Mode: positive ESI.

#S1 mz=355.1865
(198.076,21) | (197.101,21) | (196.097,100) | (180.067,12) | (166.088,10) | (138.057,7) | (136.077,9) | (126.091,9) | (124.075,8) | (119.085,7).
Low-mass fragments fit 136.077 C8H10NO+, 119.085 C9H11+. No formula scored well. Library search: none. RT 250 s.

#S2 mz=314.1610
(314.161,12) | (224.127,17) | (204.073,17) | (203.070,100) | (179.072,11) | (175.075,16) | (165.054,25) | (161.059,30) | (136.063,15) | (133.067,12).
Ion formula probably C15H24NO6+. (p = 0.59). RT 59 s.
Fragment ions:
- 314.161: C15H24NO6+ (precursor)
- 224.127: C12H18NO3+ (C3H6O3 lost)
- 203.070: C12H11O3+ (C3H13NO3 lost)
- 165.054: C9H9O3+ (C6H15NO3 lost)
- 161.059: C10H9O2+ (C5H15NO4 lost)

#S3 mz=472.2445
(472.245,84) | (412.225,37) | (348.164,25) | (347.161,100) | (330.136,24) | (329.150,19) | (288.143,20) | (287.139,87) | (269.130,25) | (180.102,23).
Ion C25H34N3O6+, likely [M+H]+ of C25H33N3O6; structure open. Class: Tetrapyrroles and derivatives. (p = 0.89). RT 286 s.
Fragment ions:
- 472.245: C25H34N3O6+ (precursor)
- 412.225: C23H30N3O4+ (C2H4O2 lost)
- 347.161: C18H23N2O5+ (C7H11NO lost)
- 330.136: C18H20NO5+ (C7H14N2O lost)
- 329.150: C18H21N2O4+ (C7H13NO2 lost)
- 287.139: C16H19N2O3+ (C9H15NO3 lost)
- 269.130: C16H17N2O2+
- 180.102: C10H14NO2+

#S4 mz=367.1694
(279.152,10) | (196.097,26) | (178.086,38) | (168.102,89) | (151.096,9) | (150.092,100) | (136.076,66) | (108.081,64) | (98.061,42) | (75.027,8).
Ion formula probably C18H27N2O4S+. (p = 0.60). RT 274 s.
Fragment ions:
- 279.152: C15H23N2OS+ (C3H4O3 lost)
- 196.097: C10H14NO3+ (C8H13NOS lost)
- 178.086: C10H12NO2+ (C8H15NO2S lost)
- 168.102: C9H14NO2+ (C9H13NO2S lost)
- 150.092: C9H12NO+
- 136.076: C8H10NO+
- 108.081: C7H10N+
- 98.061: C5H8NO+
- 75.027: C3H7S+

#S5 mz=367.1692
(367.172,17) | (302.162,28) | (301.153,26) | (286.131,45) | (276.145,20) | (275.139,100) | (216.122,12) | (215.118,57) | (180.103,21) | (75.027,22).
Tentative formulas, best first: C18H27N2O4S+, score 0.44. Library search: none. RT 242 s.

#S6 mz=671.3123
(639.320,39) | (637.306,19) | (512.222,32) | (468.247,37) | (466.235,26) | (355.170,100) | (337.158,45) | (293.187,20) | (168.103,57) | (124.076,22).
Low-mass fragments fit 124.076 C7H10NO+. No formula scored well. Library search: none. RT 276 s.

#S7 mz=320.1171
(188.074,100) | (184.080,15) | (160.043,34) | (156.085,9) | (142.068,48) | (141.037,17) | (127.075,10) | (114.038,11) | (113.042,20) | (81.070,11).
Ion C13H22NO6S+, likely [M+H]+ of C13H21NO6S; structure open. (p = 0.76). RT 223 s.
Fragment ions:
- 188.074: C8H14NO2S+ (C5H8O4 lost)
- 184.080: C9H14NOS+ (C4H8O5 lost)
- 160.043: C6H10NO2S+ (C7H12O4 lost)
- 156.085: C8H14NS+ (C5H8O6 lost)
- 142.068: C7H12NS+ (C6H10O6 lost)
- 141.037: C7H9OS+ (C6H13NO5 lost)
- 127.075: C7H11O2+ (C6H11NO4S lost)
- 114.038: C5H8NS+
- 113.042: C6H9S+
- 81.070: C6H9+

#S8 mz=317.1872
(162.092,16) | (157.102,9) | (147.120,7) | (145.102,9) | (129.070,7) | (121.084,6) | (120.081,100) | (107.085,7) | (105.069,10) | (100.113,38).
Ion formula probably C18H25N2O3+. (p = 0.59). RT 314 s.
Fragment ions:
- 162.092: C10H12NO+ (C8H13NO2 lost)
- 157.102: C12H13+ (C6H12N2O3 lost)
- 145.102: C11H13+ (C7H12N2O3 lost)
- 129.070: C10H9+ (C8H16N2O3 lost)
- 120.081: C8H10N+ (C10H15NO3 lost)
- 107.085: C8H11+
- 105.069: C8H9+
- 100.113: C6H14N+

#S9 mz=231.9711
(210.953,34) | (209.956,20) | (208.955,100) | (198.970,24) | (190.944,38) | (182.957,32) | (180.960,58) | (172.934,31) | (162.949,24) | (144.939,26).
Likely inorganic or metal-containing ion. (p = 0.65). RT 29 s.

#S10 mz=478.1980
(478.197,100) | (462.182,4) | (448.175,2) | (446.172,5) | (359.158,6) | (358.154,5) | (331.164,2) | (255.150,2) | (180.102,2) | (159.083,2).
Precursor loses CH4O to 446.172. Tentative formulas, best first: C24H27F3N3O4+, score 0.20. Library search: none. RT 293 s.

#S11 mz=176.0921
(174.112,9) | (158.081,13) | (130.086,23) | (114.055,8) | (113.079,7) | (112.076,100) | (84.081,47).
Tentatively 2-(ethylamino)pentanedioic acid, CCNC(CCC(=O)O)C(=O)O (C7H13NO4, [M+H]+). (p = 0.51). RT 33 s.
Ranked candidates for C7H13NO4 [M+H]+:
- 2-(ethylamino)pentanedioic acid, CCNC(CCC(=O)O)C(=O)O, p=0.51
- not listed, p=0.49
Fragment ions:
- 158.081: C7H12NO3+ (H2O lost)
- 130.086: C6H12NO2+ (CH2O2 lost)
- 114.055: C5H8NO2+ (C2H6O2 lost)
- 112.076: C6H10NO+ (CH2O2 + H2O lost)
- 84.081: C5H10N+ (C2H4O4 lost)

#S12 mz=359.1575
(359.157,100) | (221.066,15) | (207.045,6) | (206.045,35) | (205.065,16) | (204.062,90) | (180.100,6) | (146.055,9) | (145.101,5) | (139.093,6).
Ion formula probably C17H24N2NaO5+. RT 251 s.

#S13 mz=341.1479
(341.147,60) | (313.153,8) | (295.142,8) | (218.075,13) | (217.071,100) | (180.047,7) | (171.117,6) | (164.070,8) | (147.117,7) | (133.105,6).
Ion C17H22N2NaO4+, likely [M+Na]+ of C17H22N2O4; structure open. Another ion of the same compound would help confirm this. (p = 0.82). RT 266 s.
Fragment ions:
- 341.147: C17H22N2NaO4+ (precursor)
- 313.153: C16H22N2NaO3+ (CO lost)
- 295.142: C16H20N2NaO2+ (CH2O2 lost)
- 217.071: C10H12NNaO3+•
- 171.117: C13H15+ (C4H7N2NaO4 lost)
- 164.070: C9H10NO2+ (C8H12NNaO2 lost)
- 147.117: C11H15+ (C6H7N2NaO4 lost)

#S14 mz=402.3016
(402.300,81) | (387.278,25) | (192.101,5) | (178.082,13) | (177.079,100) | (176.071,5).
Tentative formulas, best first: C25H40NO3+, score 0.71. Top candidate: [M+H]+ of C25H39NO3. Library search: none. RT 321 s.

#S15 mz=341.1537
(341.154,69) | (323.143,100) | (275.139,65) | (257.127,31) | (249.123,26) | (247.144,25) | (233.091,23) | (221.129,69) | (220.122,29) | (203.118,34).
Precursor loses H2O to 323.143. Tentative formulas, best first: C16H25N2O4S+, score 0.27. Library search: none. RT 219 s.

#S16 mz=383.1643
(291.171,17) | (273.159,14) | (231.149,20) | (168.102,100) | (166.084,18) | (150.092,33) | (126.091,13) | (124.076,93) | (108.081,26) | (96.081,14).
Tentative formulas, best first: C18H27N2O5S+, score 0.61. Top candidate: [M+H]+ of C18H26N2O5S. If C18H27N2O5S+: main product ions: 291.171 C16H23N2O3+, 273.159 C16H21N2O2+, 231.149 C14H19N2O+, 168.102 C9H14NO2+, 150.092 C9H12NO+, 126.091 C7H12NO+, 124.076 C7H10NO+, 108.081 C7H10N+, 96.081 C6H10N+. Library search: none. RT 223 s.

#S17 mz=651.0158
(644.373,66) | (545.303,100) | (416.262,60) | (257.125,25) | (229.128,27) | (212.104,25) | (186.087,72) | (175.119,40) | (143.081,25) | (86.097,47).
Low-mass fragments fit 143.081 C6H11N2O2+, 86.097 C5H12N+. Often a marker: 86.097 (leucine or isoleucine immonium); isomers are possible. No formula scored well. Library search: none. RT 231 s.

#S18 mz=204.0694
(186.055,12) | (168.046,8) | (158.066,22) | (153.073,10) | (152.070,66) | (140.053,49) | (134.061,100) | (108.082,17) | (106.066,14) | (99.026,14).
Ion formula probably C8H14NO3S+. The call may need more than this one scan. (p = 0.56). RT 47 s.
Fragment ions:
- 152.070: C8H10NO2+ (H4OS lost)
- 140.053: C7H10NS+ (CH2O2 + H2O lost)
- 108.082: C7H10N+ (CH4O3S lost)
- 106.066: C7H8N+ (CH6O3S lost)
- 99.026: C5H7S+ (C3H7NO3 lost)

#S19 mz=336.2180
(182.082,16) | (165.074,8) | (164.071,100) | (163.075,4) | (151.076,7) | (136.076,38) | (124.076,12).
Ion C19H30NO4+, likely [M+H]+ of C19H29NO4; structure open. (p = 0.80). RT 258 s.
Ranked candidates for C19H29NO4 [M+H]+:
- 2-(decanoylamino)-3-hydroxy-3-phenylpropanoic acid, CCCCCCCCCC(=O)NC(C(=O)O)C(O)c1ccccc1, p=0.15
- not listed, p=0.85
Fragment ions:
- 182.082: C9H12NO3+ (C10H18O lost)
- 164.071: C9H10NO2+ (C10H20O2 lost)
- 163.075: C10H11O2+ (C9H19NO2 lost)
- 151.076: C9H11O2+ (C10H19NO2 lost)
- 136.076: C8H10NO+
- 124.076: C7H10NO+

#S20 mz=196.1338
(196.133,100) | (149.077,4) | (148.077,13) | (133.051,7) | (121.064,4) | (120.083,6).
Ion formula C11H18NO2+; adduct and structure open. RT 50 s.

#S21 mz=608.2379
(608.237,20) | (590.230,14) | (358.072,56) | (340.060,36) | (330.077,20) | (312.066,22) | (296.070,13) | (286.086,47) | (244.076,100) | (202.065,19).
Precursor loses H2O to 590.230. No formula scored well. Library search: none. RT 231 s.

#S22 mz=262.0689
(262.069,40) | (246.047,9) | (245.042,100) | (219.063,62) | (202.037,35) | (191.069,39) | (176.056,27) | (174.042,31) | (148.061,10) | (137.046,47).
Precursor loses NH3 to 245.042, HNCO to 219.063. Tentative formulas, best first: C6H17NO8P+, score 0.48; C11H13NNaO5+, score 0.43. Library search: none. RT 70 s.

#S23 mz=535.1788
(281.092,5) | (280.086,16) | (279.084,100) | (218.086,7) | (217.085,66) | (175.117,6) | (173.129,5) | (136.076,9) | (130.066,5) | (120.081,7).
Low-mass fragments fit 136.076 C8H10NO+, 130.066 C9H8N+, 120.081 C8H10N+. No formula scored well. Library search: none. RT 210 s.

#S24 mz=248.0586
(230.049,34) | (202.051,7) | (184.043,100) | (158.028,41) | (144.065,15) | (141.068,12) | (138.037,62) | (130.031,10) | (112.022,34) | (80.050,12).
Ion formula probably C9H14NO5S+. (p = 0.67). RT 193 s.
Fragment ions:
- 230.049: C9H12NO4S+ (H2O lost)
- 184.043: C8H10NO2S+ (CH2O2 + H2O lost)
- 158.028: C6H8NO2S+ (C3H6O3 lost)
- 144.065: C6H10NO3+ (C3H4O2S lost)
- 138.037: C7H8NS+ (C2H6O5 lost)
- 112.022: C5H6NS+ (C4H8O5 lost)
- 80.050: C5H6N+ (C4H8O5S lost)

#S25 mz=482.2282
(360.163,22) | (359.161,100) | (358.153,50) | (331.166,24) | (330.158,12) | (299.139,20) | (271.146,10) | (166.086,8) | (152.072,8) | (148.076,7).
Ion C26H32N3O6+, likely [M+H]+ of C26H31N3O6; structure open. (p = 0.77). RT 292 s.
Fragment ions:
- 359.161: C19H23N2O5+ (C7H9NO lost)
- 358.153: C19H22N2O5+•
- 331.166: C18H23N2O4+ (C8H9NO2 lost)
- 330.158: C18H22N2O4+•
- 299.139: C17H19N2O3+ (C9H13NO3 lost)
- 166.086: C9H12NO2+
- 152.072: C8H10NO2+
- 148.076: C9H10NO+

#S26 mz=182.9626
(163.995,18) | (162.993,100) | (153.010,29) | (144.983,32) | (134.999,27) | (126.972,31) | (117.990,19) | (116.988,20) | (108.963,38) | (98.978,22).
Likely inorganic or metal-containing ion. (p = 0.80). RT 29 s.

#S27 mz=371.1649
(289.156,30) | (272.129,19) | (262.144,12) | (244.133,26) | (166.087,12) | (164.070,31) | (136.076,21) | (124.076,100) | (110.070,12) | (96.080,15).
Low-mass fragments fit 96.080 C6H10N+. No formula scored well. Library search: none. RT 198 s.

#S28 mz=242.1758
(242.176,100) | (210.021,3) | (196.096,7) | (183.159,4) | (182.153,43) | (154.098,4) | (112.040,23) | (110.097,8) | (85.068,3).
Ion formula probably C13H24NO3+. (p = 0.90). RT 58 s.
Fragment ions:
- 242.176: C13H24NO3+ (precursor)
- 182.153: C11H20NO+ (C2H4O2 lost)
- 112.040: C5H6NO2+ (C8H18O lost)
- 110.097: C7H12N+ (C6H12O3 lost)

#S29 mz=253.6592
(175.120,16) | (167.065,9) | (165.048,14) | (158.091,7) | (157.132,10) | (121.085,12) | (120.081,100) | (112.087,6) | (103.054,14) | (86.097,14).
No formula scored well. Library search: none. RT 202 s.

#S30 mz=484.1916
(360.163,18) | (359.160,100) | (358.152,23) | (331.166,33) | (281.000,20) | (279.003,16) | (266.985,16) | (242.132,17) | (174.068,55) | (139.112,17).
Low-mass fragments fit 139.112 C9H15O+. No formula scored well. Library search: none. RT 289 s.

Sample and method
Sample origin: Kyphosus
Mass spectrometer: maXis
Material: gut digesta
Extract: 50% MeOH/H2O
Method: polar C18, ESI positive, DDA, maXis HD
Gut section: hindgut 3
Title: Fishgut Samples from Kona June 2019
MassIVE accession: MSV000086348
